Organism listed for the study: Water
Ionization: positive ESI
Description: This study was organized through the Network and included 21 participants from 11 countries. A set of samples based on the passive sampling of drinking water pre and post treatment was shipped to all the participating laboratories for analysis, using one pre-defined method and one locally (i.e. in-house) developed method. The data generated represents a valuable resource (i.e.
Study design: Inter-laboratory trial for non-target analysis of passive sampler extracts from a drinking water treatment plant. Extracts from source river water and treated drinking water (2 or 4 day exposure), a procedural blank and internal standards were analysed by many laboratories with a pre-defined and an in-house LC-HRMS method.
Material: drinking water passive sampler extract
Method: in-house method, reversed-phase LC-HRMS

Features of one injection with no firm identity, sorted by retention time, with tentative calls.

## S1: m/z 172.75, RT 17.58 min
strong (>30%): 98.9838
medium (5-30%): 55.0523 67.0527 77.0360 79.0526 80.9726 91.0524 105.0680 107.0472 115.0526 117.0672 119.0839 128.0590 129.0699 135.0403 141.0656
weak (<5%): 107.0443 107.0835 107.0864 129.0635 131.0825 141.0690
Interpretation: No formula scored well. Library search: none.

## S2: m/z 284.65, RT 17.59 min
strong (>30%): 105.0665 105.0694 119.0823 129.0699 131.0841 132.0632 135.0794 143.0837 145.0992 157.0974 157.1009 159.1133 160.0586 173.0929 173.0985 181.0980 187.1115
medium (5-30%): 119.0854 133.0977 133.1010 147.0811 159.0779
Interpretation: No formula scored well. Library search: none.

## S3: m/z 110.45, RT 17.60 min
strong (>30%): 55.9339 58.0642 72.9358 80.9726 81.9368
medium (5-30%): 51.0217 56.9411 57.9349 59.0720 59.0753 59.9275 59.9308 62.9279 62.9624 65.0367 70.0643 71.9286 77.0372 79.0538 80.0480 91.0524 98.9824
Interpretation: No formula scored well. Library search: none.

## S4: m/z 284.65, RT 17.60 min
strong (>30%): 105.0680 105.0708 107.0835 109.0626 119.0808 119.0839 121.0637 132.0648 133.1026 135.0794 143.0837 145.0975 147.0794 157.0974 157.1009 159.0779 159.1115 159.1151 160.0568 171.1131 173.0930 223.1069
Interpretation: No formula scored well. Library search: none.

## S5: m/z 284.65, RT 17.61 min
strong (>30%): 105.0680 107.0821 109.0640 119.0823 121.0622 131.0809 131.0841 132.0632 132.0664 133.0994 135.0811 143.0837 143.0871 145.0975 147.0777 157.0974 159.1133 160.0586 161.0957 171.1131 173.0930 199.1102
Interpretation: No formula scored well. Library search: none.

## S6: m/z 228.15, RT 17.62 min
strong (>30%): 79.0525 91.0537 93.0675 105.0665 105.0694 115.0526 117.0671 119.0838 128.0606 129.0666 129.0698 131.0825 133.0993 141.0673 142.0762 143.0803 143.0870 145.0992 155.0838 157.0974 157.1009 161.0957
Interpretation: Small ions: 129.0698 C10H9+. No formula scored well. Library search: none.

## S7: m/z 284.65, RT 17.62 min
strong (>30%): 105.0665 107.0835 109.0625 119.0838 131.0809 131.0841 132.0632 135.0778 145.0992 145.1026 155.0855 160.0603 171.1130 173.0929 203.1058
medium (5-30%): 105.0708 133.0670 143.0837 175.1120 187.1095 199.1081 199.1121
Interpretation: No formula scored well. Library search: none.

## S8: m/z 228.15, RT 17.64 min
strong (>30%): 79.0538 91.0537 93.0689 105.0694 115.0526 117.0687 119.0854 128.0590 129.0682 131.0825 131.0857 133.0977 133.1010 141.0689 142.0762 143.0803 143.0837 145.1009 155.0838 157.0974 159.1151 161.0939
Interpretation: Small ions: 131.0857 C10H11+, 119.0854 C9H11+. No formula scored well. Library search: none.

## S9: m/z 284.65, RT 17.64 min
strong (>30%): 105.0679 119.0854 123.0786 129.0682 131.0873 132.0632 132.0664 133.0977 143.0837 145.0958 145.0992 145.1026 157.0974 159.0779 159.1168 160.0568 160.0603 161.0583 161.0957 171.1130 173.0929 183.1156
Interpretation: No formula scored well. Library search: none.

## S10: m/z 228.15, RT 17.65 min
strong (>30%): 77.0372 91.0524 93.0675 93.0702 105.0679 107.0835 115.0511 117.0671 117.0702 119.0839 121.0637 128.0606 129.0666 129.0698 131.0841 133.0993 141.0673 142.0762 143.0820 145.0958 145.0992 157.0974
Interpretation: Small ions: 129.0698 C10H9+, 117.0702 C9H9+, 93.0702 C7H9+. No formula scored well. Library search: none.

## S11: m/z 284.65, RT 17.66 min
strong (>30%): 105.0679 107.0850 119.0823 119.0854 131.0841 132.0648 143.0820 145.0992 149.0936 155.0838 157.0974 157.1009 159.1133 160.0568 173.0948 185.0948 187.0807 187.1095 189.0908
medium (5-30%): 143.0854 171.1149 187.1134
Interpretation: No formula scored well. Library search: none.

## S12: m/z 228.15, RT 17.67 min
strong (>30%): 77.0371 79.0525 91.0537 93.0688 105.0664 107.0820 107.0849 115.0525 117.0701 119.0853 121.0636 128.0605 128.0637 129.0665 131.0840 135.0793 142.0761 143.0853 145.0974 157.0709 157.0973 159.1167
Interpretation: Small ions: 159.1167 C12H15+, 143.0853 C11H11+, 119.0853 C9H11+, 117.0701 C9H9+, 107.0820 C3H11N2O2+. No formula scored well. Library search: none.

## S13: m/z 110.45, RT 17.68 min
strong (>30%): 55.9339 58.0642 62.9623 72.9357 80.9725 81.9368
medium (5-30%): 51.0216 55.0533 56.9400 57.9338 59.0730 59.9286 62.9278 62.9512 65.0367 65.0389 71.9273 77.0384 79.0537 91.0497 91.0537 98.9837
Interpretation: No formula scored well. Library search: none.

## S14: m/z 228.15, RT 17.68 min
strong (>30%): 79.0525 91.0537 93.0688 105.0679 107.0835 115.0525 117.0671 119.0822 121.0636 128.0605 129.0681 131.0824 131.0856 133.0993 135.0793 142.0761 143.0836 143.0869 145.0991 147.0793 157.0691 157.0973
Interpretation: Small ions: 131.0856 C10H11+. No formula scored well. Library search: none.

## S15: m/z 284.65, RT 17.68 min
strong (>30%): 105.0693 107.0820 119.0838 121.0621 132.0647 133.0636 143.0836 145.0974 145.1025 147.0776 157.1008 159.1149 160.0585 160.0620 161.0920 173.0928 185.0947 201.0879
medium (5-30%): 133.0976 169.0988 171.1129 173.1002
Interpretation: No formula scored well. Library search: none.

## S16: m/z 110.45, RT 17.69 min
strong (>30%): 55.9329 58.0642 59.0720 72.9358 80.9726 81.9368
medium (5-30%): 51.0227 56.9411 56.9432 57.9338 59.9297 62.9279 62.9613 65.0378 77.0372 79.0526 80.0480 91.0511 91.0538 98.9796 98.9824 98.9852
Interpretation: No formula scored well. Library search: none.

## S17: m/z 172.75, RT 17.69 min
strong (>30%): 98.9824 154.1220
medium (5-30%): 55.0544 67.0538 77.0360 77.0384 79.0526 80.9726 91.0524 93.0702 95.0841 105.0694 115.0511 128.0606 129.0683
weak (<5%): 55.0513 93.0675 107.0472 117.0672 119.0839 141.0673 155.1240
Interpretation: No formula scored well. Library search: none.

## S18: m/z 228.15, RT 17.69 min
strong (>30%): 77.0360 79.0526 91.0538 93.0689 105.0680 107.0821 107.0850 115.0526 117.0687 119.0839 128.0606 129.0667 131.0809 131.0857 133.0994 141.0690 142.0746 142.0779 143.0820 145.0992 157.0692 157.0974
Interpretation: Small ions: 131.0857 C10H11+. No formula scored well. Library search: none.

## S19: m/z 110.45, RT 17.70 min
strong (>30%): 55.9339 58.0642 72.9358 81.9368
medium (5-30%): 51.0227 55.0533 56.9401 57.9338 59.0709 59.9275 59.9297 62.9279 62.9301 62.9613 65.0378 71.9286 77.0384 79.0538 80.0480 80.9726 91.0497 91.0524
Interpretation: No formula scored well. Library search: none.

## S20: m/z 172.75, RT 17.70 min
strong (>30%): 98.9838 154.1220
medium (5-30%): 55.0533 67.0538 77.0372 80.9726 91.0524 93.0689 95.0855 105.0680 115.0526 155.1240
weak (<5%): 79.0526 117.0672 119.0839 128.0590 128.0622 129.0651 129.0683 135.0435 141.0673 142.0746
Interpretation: No formula scored well. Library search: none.

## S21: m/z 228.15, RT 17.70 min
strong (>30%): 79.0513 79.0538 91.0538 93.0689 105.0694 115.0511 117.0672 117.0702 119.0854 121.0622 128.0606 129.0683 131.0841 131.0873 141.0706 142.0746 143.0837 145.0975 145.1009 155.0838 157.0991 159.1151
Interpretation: Small ions: 119.0854 C9H11+, 117.0702 C9H9+. No formula scored well. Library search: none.

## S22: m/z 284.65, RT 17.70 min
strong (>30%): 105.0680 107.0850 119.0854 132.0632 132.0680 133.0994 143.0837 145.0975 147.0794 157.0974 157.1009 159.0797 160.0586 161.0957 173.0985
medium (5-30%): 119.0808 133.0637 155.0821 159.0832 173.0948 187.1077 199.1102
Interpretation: No formula scored well. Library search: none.
